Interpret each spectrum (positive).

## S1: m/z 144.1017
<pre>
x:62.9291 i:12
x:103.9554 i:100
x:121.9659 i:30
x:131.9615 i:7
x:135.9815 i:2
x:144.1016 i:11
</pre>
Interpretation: Best ion formula, uncertain: C7H14NO2+. Some main peaks are unassigned, so the spectrum may be mixed. Observed at 784 s.

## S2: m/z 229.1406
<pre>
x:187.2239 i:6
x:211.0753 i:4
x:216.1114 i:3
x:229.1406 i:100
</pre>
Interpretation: Ion formula C10H22NaO4+; adduct and structure open. Another ion of the same compound would help confirm this. Observed at 778 s.

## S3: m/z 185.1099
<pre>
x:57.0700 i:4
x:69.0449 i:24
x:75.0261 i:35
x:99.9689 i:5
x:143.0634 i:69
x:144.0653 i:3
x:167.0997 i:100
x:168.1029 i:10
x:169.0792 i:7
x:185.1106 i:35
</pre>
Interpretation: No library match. No confident formula. Neutral losses: H2O to 167.0997, C3H6 to 143.0634. Low-mass fragments fit 69.0449 C3H5N2+. Observed at 764 s.

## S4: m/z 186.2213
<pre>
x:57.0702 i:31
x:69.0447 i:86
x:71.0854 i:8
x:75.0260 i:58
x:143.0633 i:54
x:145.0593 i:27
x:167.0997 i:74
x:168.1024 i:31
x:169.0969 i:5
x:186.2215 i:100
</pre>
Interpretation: Best ion formula, uncertain: C12H28N+. A better scan would help confirm this. Some main peaks are unassigned, so the spectrum may be mixed. Observed at 772 s.

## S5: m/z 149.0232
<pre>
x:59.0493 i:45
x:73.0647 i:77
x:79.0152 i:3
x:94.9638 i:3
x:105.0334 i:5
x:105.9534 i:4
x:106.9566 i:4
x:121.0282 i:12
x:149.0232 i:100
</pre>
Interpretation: Ion formula C8H5O3+; adduct and structure open. A better scan would help confirm this. Observed at 747 s.

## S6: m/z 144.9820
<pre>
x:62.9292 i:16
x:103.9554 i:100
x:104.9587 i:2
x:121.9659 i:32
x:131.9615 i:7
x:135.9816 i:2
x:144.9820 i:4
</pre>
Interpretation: Likely inorganic or metal-containing ion. Observed at 783 s.

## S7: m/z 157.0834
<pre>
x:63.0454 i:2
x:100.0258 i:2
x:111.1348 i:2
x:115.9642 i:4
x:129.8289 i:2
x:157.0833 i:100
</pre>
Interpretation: Ion formula C6H14NaO3+; adduct and structure open. Another ion of the same compound would help confirm this. Observed at 760 s.

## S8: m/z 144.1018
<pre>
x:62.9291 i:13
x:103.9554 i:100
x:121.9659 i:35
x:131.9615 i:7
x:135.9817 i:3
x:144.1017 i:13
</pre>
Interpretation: Best ion formula, uncertain: C7H14NO2+. Some main peaks are unassigned, so the spectrum may be mixed. Observed at 755 s.

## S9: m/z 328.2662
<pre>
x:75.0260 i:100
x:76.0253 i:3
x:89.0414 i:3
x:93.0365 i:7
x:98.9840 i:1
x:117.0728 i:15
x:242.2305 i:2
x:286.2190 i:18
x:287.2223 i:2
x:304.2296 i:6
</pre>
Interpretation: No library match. Candidate ion formulas, none certain: C19H38NOS+ (score 0.80, explains 73%). Top candidate: [M+H]+ of C19H37NOS. If C19H38NOS+: fragments: 286.2190 C16H32NOS+, 117.0728 C6H13S+, 93.0365 C3H9OS+, 75.0260 C3H7S+. Neutral losses: C3H6 to 286.2190. Observed at 760 s.

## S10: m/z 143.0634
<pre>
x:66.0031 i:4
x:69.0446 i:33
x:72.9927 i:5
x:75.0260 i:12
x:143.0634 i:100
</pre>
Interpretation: C6H11N2S+; most likely C6H10N2S as [M+H]+. No structure assigned. Likely class: Azoles. Observed at 780 s.
Peaks: 69.0446 = C3H5N2+ (C3H6S lost); 75.0260 = C3H7S+ (C3H4N2 lost); 143.0634 = C6H11N2S+ (precursor)
Candidates for C6H10N2S [M+H]+, with the chance of each: 3-imidazol-1-ylpropane-1-thiol, SCCCn1ccnc1, p=0.48; 1-imidazol-1-ylpropane-2-thiol, CC(S)Cn1ccnc1, p=0.03; none of these, p=0.49

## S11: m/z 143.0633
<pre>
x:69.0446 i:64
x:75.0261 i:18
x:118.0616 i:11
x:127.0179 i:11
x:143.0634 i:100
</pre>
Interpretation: C6H11N2S+; most likely C6H10N2S as [M+H]+. No structure assigned. Observed at 759 s.
Peaks: 69.0446 = C3H5N2+ (C3H6S lost); 75.0261 = C3H7S+ (C3H4N2 lost); 143.0634 = C6H11N2S+ (precursor)
Candidates for C6H10N2S [M+H]+, with the chance of each: 3-imidazol-1-ylpropane-1-thiol, SCCCn1ccnc1, p=0.14; 1-imidazol-1-ylpropane-2-thiol, CC(S)Cn1ccnc1, p=0.04; none of these, p=0.82

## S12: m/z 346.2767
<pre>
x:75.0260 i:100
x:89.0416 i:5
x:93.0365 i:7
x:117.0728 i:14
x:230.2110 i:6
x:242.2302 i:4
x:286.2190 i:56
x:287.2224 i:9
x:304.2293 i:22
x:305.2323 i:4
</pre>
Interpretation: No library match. Candidate ion formulas, none certain: C19H40NO2S+ (score 0.22, explains 81%). Neutral losses: C3H6 to 304.2293. Observed at 753 s.

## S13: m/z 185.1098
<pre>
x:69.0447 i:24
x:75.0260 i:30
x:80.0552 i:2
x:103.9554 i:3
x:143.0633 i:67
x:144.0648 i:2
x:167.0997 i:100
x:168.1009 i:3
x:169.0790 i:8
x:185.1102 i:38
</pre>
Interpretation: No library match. No confident formula. Neutral losses: H2O to 167.0997, C3H6 to 143.0633. Low-mass fragments fit 69.0447 C3H5N2+. Observed at 743 s.

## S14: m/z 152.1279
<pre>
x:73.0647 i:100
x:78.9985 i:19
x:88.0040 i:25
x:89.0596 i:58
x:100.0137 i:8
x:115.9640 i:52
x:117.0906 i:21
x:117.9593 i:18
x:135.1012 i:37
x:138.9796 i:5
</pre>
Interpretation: [M+NH4]+ of C6H14O3; best candidate, uncertain: 2-(2-Ethoxyethoxy)ethanol, CCOCCOCCO. Likely class: Organooxygen compounds. Observed at 758 s.
Peaks: 73.0647 = C4H9O+ (C2H9NO2 lost); 89.0596 = C4H9O2+ (C2H9NO lost); 117.0906 = C6H13O2+ (H2O + NH3 lost); 135.1012 = C6H15O3+ (NH3 lost)
Candidates for C6H14O3 [M+NH4]+, with the chance of each: 2-(2-Ethoxyethoxy)ethanol, CCOCCOCCO, p=0.67; none of these, p=0.33

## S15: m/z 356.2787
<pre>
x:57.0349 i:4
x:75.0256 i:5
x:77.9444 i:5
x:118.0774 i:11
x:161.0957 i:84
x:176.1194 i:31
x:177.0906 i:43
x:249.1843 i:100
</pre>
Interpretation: Best ion formula, uncertain: C20H38NO4+. Observed at 774 s.
Peaks: 118.0774 = C9H10+•; 161.0957 = C11H13O+; 176.1194 = C12H16O+•; 177.0906 = C11H13O2+

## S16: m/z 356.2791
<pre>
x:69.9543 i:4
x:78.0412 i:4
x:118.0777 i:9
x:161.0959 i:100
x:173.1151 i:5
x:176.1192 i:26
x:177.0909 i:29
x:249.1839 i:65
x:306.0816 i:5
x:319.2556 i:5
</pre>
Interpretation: [M+NH4]+ of C20H34O4; best candidate, uncertain: 1,4-bis(2-tert-butylperoxypropan-2-yl)benzene, CC(C)(C)OOC(C)(C)c1ccc(C(C)(C)OOC(C)(C)C)cc1. Observed at 753 s.
Peaks: 161.0959 = C11H13O+; 176.1192 = C12H16O+•; 177.0909 = C11H13O2+
Candidates for C20H34O4 [M+NH4]+, with the chance of each: 1,4-bis(2-tert-butylperoxypropan-2-yl)benzene, CC(C)(C)OOC(C)(C)c1ccc(C(C)(C)OOC(C)(C)C)cc1, p=0.56; none of these, p=0.44

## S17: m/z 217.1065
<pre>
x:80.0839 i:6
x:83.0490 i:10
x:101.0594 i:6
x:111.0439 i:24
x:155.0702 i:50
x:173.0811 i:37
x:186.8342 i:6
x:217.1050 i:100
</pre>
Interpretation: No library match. Candidate ion formulas, none certain: C10H17O5+ (score 0.86, explains 83%). Top candidate: [M+H]+ of C10H16O5. If C10H17O5+: main product ions: 173.0811 C8H13O4+, 155.0702 C8H11O3+, 111.0439 C6H7O2+, 101.0594 C5H9O2+, 83.0490 C5H7O+. Observed at 755 s.

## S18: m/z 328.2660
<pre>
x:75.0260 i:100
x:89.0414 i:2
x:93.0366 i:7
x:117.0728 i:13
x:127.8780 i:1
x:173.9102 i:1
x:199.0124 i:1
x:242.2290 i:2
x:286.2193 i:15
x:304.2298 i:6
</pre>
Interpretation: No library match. Candidate ion formulas, none certain: C19H38NOS+ (score 0.40, explains 68%). Neutral losses: C3H6 to 286.2193. Observed at 782 s.

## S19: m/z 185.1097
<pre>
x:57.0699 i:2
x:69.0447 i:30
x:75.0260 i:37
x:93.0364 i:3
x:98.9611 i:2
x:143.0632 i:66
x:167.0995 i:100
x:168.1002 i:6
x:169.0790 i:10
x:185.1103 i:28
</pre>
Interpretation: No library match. No confident formula. Neutral losses: H2O to 167.0995, C3H6 to 143.0632. Low-mass fragments fit 69.0447 C3H5N2+. Observed at 786 s.

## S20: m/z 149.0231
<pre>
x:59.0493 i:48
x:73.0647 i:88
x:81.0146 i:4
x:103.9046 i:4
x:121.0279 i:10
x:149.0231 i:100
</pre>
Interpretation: Best ion formula, uncertain: C8H5O3+. Some main peaks are unassigned, so the spectrum may be mixed. Observed at 758 s.

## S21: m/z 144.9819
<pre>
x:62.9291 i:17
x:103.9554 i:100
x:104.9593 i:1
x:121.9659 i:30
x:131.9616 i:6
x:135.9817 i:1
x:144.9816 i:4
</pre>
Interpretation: Likely inorganic or metal-containing ion. Observed at 762 s.

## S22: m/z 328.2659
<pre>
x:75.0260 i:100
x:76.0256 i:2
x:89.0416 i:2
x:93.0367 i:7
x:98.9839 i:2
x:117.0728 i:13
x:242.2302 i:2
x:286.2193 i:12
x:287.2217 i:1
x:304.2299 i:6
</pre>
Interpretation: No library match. Candidate ion formulas, none certain: C19H38NOS+ (score 0.21, explains 70%). Neutral losses: C3H6 to 286.2193. Observed at 771 s.

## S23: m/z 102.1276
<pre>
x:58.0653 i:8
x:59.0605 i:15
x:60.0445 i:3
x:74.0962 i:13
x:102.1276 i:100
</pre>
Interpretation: Ion formula C6H16N+; adduct and structure open. Likely class: Organonitrogen compounds. Observed at 751 s.
Peaks: 58.0653 = C3H8N+ (C3H8 lost); 74.0962 = C4H12N+ (C2H4 lost); 102.1276 = C6H16N+ (precursor)

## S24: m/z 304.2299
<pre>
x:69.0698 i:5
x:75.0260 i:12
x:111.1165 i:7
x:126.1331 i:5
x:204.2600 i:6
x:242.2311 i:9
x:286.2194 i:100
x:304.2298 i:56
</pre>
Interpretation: Best ion formula, uncertain: C16H34NO2S+. A better scan would help confirm this. Observed at 761 s.
Peaks: 69.0698 = C5H9+; 75.0260 = C3H7S+; 111.1165 = C8H15+; 286.2194 = C16H32NOS+ (H2O lost); 304.2298 = C16H34NO2S+ (precursor)
Candidates for C16H33NO2S [M+H]+, with the chance of each: 4-[[methyl(9-sulfanylnonyl)amino]methyl]oxan-4-ol, CN(CCCCCCCCCS)CC1(O)CCOCC1, p=0.18; none of these, p=0.82

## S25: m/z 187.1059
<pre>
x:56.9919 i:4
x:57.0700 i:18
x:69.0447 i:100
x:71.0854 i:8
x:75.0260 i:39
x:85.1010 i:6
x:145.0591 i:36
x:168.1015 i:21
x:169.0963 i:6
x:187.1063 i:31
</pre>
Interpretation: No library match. No confident formula. Neutral losses: C3H6 to 145.0591. Low-mass fragments fit 85.1010 C6H13+, 71.0854 C5H11+, 69.0447 C3H5N2+, 57.0700 C4H9+. Observed at 758 s.

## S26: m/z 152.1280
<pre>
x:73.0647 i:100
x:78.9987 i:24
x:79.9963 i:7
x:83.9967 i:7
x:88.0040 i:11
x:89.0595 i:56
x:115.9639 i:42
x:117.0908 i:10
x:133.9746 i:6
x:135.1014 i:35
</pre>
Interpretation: [M+NH4]+ of C6H14O3; best candidate, uncertain: 2-(2-Ethoxyethoxy)ethanol, CCOCCOCCO. Likely class: Organooxygen compounds. Observed at 768 s.
Peaks: 73.0647 = C4H9O+ (C2H9NO2 lost); 89.0595 = C4H9O2+ (C2H9NO lost); 117.0908 = C6H13O2+ (H2O + NH3 lost); 135.1014 = C6H15O3+ (NH3 lost)
Candidates for C6H14O3 [M+NH4]+, with the chance of each: 2-(2-Ethoxyethoxy)ethanol, CCOCCOCCO, p=0.66; none of these, p=0.34

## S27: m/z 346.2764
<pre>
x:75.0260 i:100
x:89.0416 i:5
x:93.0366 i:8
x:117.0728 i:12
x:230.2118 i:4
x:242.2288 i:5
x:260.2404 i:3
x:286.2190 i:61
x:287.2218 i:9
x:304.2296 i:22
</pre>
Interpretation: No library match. Candidate ion formulas, none certain: C19H40NO2S+ (score 0.15, explains 80%). Neutral losses: C3H6 to 304.2296. Observed at 775 s.

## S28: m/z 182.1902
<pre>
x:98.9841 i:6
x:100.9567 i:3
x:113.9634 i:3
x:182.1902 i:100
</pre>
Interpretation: Best ion formula, uncertain: C12H24N+. Observed at 746 s.

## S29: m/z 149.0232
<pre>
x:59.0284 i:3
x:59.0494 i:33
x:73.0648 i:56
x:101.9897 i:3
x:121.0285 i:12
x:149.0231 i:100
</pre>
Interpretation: Best ion formula, uncertain: C8H5O3+. A better scan would help confirm this. Observed at 779 s.

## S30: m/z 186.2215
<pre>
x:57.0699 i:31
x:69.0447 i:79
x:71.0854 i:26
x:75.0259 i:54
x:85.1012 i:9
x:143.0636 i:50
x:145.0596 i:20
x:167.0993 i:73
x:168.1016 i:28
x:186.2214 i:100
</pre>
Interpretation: Best ion formula, uncertain: C12H28N+. A better scan would help confirm this. Some main peaks are unassigned, so the spectrum may be mixed. Observed at 761 s.

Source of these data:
Listed for the study as a whole: Aspergillaceae sp., Meruliaceae sp.
Mass spectrometer: Q Exactive Plus
This injection: extract: ethanol swab extract; method: reverse phase LC-MS/MS, Q Exactive Plus; material: surface swab of wetted wood coupon (microbial growth)
Title: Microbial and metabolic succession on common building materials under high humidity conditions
